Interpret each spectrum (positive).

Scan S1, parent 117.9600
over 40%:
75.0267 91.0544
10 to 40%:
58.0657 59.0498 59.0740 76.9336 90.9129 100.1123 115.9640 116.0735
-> No confident formula. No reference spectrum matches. Observed at 14.2 min.

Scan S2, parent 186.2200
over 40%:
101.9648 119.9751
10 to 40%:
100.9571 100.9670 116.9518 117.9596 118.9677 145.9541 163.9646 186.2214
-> Ion formula probably C12H28N+. Much of the strong signal is not assigned to this ion. Observed at 14.2 min.

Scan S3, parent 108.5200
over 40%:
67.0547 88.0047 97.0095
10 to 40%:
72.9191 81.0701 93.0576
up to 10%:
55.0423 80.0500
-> No confident formula. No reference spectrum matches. Observed at 14.2 min.

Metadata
The study covers: Bacteria, Fungi
MS platform: Q Exactive Plus
Setting: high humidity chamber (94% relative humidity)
Material: building material coupon swab
Study: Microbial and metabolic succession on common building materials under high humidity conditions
Keywords: metabolomics, built environment
Accession: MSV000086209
